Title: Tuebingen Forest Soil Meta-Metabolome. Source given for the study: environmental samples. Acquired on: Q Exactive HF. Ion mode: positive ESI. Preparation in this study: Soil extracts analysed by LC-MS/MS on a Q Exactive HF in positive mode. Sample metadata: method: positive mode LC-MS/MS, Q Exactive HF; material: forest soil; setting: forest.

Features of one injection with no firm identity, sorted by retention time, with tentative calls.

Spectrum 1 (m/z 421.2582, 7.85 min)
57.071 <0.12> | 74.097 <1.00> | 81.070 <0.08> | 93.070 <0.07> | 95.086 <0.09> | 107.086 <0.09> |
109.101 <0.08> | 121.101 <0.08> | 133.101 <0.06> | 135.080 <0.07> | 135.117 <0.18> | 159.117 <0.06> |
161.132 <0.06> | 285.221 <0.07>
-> Ion formula probably C24H37O6+. Another ion of the same compound would help confirm this. Some main peaks are unassigned, so the spectrum may be mixed.

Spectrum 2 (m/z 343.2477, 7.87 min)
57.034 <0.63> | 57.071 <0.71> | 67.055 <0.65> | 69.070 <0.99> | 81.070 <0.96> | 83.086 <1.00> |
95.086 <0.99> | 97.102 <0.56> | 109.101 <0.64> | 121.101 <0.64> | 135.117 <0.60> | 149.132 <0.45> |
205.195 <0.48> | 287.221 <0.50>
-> C19H35O5+; most likely C19H34O5 as [M+H]+. No structure assigned.
Annotated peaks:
  287.221 C16H31O4+ (loss of C3H4O)
  205.195 C15H25+
  149.132 C11H17+
  109.101 C8H13+
  97.102 C7H13+
  95.086 C7H11+
  83.086 C6H11+
  81.070 C6H9+
  69.070 C5H9+
  67.055 C5H7+
  57.071 C4H9+
  57.034 C3H5O+

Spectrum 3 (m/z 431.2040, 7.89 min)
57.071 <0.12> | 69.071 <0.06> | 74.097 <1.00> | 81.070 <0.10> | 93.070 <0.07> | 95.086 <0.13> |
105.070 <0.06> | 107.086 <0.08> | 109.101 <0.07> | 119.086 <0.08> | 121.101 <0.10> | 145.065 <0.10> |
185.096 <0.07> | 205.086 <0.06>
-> Ion formula probably C22H32NaO7+. Another ion of the same compound would help confirm this. Some main peaks are unassigned, so the spectrum may be mixed.

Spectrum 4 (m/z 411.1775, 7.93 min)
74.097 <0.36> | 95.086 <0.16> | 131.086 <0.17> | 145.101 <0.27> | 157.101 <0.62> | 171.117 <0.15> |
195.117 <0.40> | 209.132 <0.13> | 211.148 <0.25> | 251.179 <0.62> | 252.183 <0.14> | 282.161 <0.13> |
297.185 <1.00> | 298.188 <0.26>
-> Ion formula probably C22H28NaO6+. A better scan would help confirm this.
Annotated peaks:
  297.185 C20H25O2+
  251.179 C19H23+
  211.148 C16H19+
  209.132 C16H17+
  195.117 C15H15+
  95.086 C7H11+

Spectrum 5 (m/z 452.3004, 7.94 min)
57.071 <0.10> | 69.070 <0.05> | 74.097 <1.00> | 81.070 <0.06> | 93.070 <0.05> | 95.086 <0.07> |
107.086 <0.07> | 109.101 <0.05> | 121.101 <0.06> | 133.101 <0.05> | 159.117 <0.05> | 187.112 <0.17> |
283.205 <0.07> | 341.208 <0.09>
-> Ion formula probably C25H42NO6+.
Annotated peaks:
  187.112 C13H15O+
  109.101 C8H13+
  107.086 C8H11+
  95.086 C7H11+
  93.070 C7H9+
  81.070 C6H9+
  69.070 C5H9+
  57.071 C4H9+

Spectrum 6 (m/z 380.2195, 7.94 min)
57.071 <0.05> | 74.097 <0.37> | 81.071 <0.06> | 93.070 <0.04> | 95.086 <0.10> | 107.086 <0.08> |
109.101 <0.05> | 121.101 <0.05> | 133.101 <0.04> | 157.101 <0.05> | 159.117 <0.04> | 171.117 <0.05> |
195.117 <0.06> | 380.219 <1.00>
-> C22H31NNaO3+; most likely C22H31NO3 as [M+Na]+. No structure assigned. Another ion of the same compound would help confirm this.
Annotated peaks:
  380.219 C22H31NNaO3+ (precursor)
  195.117 C15H15+
  109.101 C8H13+
  107.086 C8H11+
  95.086 C7H11+
  93.070 C7H9+
  81.071 C6H9+
  74.097 C4H12N+
  57.071 C4H9+

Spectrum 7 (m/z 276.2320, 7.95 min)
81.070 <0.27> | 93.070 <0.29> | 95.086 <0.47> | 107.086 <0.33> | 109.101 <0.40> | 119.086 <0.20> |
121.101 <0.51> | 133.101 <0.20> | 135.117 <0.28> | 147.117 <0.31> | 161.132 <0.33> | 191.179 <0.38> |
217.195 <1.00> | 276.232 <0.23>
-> Ion formula probably C18H30NO+.
Annotated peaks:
  276.232 C18H30NO+ (precursor)
  217.195 C16H25+ (loss of C2H5NO)
  191.179 C14H23+ (loss of C4H7NO)
  161.132 C12H17+
  119.086 C9H11+
  109.101 C8H13+
  107.086 C8H11+
  95.086 C7H11+
  93.070 C7H9+
  81.070 C6H9+

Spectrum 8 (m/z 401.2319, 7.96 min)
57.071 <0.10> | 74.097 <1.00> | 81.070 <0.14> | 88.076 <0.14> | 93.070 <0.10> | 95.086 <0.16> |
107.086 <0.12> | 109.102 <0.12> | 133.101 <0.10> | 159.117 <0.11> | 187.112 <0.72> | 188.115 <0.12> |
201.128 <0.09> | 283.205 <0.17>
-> Composition C24H33O5+; not identified further.
Annotated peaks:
  201.128 C14H17O+
  187.112 C13H15O+
  109.102 C8H13+
  107.086 C8H11+
  95.086 C7H11+
  93.070 C7H9+
  81.070 C6H9+
  57.071 C4H9+

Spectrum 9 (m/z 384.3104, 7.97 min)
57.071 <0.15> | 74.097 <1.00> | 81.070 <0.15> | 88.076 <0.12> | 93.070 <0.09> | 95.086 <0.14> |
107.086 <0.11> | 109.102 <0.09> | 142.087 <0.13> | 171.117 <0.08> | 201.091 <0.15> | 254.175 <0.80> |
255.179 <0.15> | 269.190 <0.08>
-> Ion formula probably C22H42NO4+.
Annotated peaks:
  254.175 C14H24NO3+
  142.087 C7H12NO2+
  109.102 C8H13+
  107.086 C8H11+
  95.086 C7H11+
  93.070 C7H9+
  88.076 C4H10NO+
  81.070 C6H9+
  74.097 C4H12N+
  57.071 C4H9+

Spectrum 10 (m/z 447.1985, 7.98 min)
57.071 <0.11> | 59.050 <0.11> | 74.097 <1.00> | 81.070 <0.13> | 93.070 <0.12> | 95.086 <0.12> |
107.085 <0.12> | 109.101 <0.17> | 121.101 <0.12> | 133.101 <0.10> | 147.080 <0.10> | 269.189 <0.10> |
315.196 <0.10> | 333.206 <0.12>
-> Fragments with one fitting formula: 109.101 C8H13+, 107.085 C8H11+, 95.086 C7H11+, 93.070 C7H9+, 81.070 C6H9+, 74.097 C4H12N+.

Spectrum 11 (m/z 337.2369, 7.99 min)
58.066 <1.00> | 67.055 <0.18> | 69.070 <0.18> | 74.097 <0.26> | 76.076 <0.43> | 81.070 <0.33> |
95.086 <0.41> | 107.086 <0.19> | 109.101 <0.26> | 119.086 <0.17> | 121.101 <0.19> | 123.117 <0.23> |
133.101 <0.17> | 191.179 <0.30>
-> C20H33O4+; most likely C20H32O4 as [M+H]+. No structure assigned.
Ranked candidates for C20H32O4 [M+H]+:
  0.11 CC1(C)CCCC2(C)C1CCC1(C)OC(C3(C=O)OC3CO)CC12
  0.89 not listed
Annotated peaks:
  191.179 C14H23+
  119.086 C9H11+
  109.101 C8H13+
  107.086 C8H11+
  95.086 C7H11+
  81.070 C6H9+
  69.070 C5H9+
  67.055 C5H7+

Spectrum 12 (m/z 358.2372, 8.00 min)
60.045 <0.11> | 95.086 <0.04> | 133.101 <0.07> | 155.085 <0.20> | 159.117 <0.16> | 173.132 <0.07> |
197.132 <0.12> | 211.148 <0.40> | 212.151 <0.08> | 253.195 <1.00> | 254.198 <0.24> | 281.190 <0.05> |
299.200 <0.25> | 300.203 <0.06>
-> C22H32NO3+; most likely C22H31NO3 as [M+H]+. No structure assigned.
Ranked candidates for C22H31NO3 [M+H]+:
  0.12 CC(=O)NC1CC2C(C)(C(=O)O)CCCC2(C)c2ccc(C(C)C)cc21 (in silico)
  0.88 not listed
Annotated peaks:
  281.190 C20H25O+ (loss of C2H7NO2)
  253.195 C19H25+
  211.148 C16H19+
  197.132 C15H17+
  155.085 C12H11+
  60.045 C2H6NO+

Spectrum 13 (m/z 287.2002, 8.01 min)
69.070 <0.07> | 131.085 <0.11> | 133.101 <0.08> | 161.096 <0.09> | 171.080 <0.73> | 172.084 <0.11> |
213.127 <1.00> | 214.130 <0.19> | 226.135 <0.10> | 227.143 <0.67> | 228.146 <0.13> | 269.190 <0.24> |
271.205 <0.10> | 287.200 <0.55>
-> C19H27O2+; most likely C19H26O2 as [M+H]+. No structure assigned.
Annotated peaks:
  287.200 C19H27O2+ (precursor)
  269.190 C19H25O+ (loss of H2O)
  227.143 C16H19O+ (loss of C3H8O)
  213.127 C15H17O+ (loss of C4H10O)
  171.080 C12H11O+
  161.096 C11H13O+
  69.070 C5H9+

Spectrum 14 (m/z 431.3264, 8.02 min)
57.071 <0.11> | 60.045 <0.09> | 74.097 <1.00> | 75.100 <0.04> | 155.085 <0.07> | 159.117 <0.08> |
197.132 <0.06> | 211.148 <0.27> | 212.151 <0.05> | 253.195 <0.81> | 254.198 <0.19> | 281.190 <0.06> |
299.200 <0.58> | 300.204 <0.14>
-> Ion formula probably C26H43N2O3+.
Annotated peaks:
  299.200 C20H27O2+
  253.195 C19H25+
  211.148 C16H19+
  197.132 C15H17+
  155.085 C12H11+
  74.097 C4H12N+
  60.045 C2H6NO+
  57.071 C4H9+

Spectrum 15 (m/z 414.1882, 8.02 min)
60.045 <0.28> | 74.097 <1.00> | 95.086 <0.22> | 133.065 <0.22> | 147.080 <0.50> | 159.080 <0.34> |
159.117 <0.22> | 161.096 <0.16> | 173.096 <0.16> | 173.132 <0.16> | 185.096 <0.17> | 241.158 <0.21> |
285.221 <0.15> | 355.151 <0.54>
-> Fragments with one fitting formula: 161.096 C11H13O+, 159.080 C11H11O+, 133.065 C9H9O+, 95.086 C7H11+, 74.097 C4H12N+.

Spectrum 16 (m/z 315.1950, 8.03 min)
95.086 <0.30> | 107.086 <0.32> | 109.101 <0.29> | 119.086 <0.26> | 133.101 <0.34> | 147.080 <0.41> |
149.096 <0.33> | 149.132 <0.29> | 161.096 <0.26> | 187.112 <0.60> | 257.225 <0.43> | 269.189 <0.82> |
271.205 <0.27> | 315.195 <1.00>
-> Composition C20H27O3+; not identified further.
Ranked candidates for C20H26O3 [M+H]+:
  0.14 CC(C)c1ccc2c(c1)C(=O)CC1C(C)(C(=O)O)CCCC21C
  0.08 C=CC1(C)C=C2CCC3C(C)(C(=O)O)CCCC3(C)C2=CC1=O (in silico)
  0.08 12-Oxograndiflorenic acid, C=C1CC23CCC4C(C)(C(=O)O)CCCC4(C)C2=CC(=O)C1C3
  0.70 not listed
Annotated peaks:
  315.195 C20H27O3+ (precursor)
  187.112 C13H15O+
  161.096 C11H13O+
  149.132 C11H17+
  149.096 C10H13O+
  119.086 C9H11+
  109.101 C8H13+
  107.086 C8H11+
  95.086 C7H11+

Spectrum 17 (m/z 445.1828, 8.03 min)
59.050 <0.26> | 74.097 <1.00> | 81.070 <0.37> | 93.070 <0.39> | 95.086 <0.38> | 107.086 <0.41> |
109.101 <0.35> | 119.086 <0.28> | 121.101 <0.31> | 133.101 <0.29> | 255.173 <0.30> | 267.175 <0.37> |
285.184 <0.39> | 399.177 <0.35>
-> C22H30NaO8+; most likely C22H30O8 as [M+Na]+. No structure assigned.
Annotated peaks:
  267.175 C19H23O+
  255.173 C16H24NaO+
  119.086 C9H11+
  109.101 C8H13+
  107.086 C8H11+
  95.086 C7H11+
  93.070 C7H9+
  81.070 C6H9+
  59.050 C3H7O+

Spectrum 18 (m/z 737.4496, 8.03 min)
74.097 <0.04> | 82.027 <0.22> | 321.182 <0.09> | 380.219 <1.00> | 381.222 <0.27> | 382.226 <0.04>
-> Ion formula probably C44H62N2NaO6+.
Annotated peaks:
  380.219 C21H32O6+•
  82.027 C2H5NNaO+
  74.097 C4H12N+

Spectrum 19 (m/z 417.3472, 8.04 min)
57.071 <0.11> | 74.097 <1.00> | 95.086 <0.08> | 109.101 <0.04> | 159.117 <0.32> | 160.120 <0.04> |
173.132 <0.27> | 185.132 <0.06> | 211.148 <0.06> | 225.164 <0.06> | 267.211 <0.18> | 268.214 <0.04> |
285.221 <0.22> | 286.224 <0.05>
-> Candidate ion formulas, none certain: C26H45N2O2+ 0.73. Top candidate: [M+H]+ of C26H44N2O2. Under C26H45N2O2+: fragments: 285.221 C20H29O+, 225.164 C17H21+, 211.148 C16H19+, 185.132 C14H17+, 109.101 C8H13+, 95.086 C7H11+, 74.097 C4H12N+, 57.071 C4H9+.

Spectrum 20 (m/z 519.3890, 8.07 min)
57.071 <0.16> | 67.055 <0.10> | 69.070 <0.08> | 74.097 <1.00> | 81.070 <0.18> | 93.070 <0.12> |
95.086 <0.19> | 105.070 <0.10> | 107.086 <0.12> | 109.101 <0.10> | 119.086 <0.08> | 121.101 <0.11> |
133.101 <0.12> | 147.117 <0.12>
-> Fragments with one fitting formula: 119.086 C9H11+, 109.101 C8H13+, 107.086 C8H11+, 105.070 C8H9+, 95.086 C7H11+, 93.070 C7H9+, 81.070 C6H9+, 74.097 C4H12N+, 69.070 C5H9+, 67.055 C5H7+.

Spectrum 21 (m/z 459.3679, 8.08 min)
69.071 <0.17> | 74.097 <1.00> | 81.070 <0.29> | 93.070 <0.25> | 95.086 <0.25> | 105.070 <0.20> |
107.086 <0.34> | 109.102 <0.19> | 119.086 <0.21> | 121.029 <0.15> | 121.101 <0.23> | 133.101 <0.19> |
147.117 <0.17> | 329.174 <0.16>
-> Fragments with one fitting formula: 119.086 C9H11+, 109.102 C8H13+, 107.086 C8H11+, 105.070 C8H9+, 95.086 C7H11+, 93.070 C7H9+, 81.070 C6H9+, 74.097 C4H12N+.

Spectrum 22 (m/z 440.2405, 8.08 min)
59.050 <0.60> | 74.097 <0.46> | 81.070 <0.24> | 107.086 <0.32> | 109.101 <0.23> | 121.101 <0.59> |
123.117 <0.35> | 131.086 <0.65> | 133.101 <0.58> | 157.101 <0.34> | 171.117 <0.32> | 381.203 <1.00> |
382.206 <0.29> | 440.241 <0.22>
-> Ion formula probably C24H35NNaO5+. Another ion of the same compound would help confirm this.
Annotated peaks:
  440.241 C24H35NNaO5+ (precursor)
  109.101 C8H13+
  107.086 C8H11+
  81.070 C6H9+
  74.097 C4H12N+
  59.050 C3H7O+

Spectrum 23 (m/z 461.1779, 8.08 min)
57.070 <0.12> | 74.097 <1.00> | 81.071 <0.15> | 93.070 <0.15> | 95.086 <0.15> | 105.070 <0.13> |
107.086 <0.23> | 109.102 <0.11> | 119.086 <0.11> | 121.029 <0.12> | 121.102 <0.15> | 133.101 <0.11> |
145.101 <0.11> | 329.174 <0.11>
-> Fragments with one fitting formula: 119.086 C9H11+, 109.102 C8H13+, 107.086 C8H11+, 105.070 C8H9+, 95.086 C7H11+, 93.070 C7H9+, 74.097 C4H12N+.

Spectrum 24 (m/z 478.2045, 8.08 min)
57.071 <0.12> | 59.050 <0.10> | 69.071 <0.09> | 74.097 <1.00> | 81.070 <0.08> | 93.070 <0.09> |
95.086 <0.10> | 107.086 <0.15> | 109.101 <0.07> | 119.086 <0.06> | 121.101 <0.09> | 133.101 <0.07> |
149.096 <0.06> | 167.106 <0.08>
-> Fragments with one fitting formula: 149.096 C10H13O+, 119.086 C9H11+, 109.101 C8H13+, 107.086 C8H11+, 95.086 C7H11+, 93.070 C7H9+, 81.070 C6H9+, 74.097 C4H12N+. Candidate ion formulas, none certain: C28H32NO4S+ 0.23; C22H33NNaO9+ 0.10.

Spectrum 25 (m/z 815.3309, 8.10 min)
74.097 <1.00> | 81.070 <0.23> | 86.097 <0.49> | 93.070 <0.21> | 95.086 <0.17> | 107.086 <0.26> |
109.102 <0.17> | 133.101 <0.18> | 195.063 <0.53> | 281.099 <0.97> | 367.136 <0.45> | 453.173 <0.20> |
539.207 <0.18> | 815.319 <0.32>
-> Fragments with one fitting formula: 109.102 C8H13+, 107.086 C8H11+, 95.086 C7H11+, 93.070 C7H9+, 86.097 C5H12N+, 81.070 C6H9+.

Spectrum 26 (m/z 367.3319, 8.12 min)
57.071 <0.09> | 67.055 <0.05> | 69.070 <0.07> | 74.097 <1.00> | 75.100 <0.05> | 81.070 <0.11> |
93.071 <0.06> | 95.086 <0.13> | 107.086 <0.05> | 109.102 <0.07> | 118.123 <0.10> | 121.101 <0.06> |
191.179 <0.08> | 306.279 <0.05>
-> Tentatively the lipid FA 18:3;O amide of isobutylamine (C22H39NO2, [M+NH4]+).
Annotated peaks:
  306.279 C20H36NO+ (loss of C2H7NO)
  191.179 C14H23+
  118.123 C6H16NO+
  109.102 C8H13+
  107.086 C8H11+
  95.086 C7H11+
  93.071 C7H9+
  81.070 C6H9+
  74.097 C4H12N+
  69.070 C5H9+
  67.055 C5H7+
  57.071 C4H9+

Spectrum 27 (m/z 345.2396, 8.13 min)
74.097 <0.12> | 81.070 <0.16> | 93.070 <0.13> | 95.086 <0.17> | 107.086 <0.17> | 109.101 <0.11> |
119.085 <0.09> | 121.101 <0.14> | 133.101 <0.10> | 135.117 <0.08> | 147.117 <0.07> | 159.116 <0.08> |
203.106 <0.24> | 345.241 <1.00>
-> Ion formula probably C20H34NaO3+.
Annotated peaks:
  345.241 C20H34NaO3+ (precursor)
  119.085 C9H11+
  109.101 C8H13+
  107.086 C8H11+
  95.086 C7H11+
  93.070 C7H9+
  81.070 C6H9+

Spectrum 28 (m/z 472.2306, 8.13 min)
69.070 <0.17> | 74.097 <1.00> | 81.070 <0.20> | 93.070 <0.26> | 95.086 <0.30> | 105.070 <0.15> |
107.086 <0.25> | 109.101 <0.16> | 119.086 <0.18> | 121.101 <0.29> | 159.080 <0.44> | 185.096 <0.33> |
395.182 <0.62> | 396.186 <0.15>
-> Fragments with one fitting formula: 119.086 C9H11+, 109.101 C8H13+, 107.086 C8H11+, 105.070 C8H9+, 95.086 C7H11+, 93.070 C7H9+, 69.070 C5H9+.

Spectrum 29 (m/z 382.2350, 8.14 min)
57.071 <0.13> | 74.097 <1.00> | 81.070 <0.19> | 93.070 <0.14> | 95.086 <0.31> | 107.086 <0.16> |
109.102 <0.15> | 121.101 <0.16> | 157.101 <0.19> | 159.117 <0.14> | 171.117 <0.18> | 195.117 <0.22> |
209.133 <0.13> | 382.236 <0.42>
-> C22H33NNaO3+; most likely C22H33NO3 as [M+Na]+. No structure assigned. A better scan would help confirm this.
Ranked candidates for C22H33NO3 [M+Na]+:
  0.26 CC(=O)NC1CCC2(C)C(=CCC3C2CCC2(C)C(C(=O)O)CCC32)C1
  0.07 CC1(C(=O)O)CCCC2(C)C3CC4C#CC3(CCC12)CC4C[N+](C)(C)[O-]
  0.67 not listed
Annotated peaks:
  382.236 C22H33NNaO3+ (precursor)
  209.133 C16H17+
  195.117 C15H15+
  109.102 C8H13+
  107.086 C8H11+
  95.086 C7H11+
  93.070 C7H9+
  81.070 C6H9+
  74.097 C4H12N+
  57.071 C4H9+
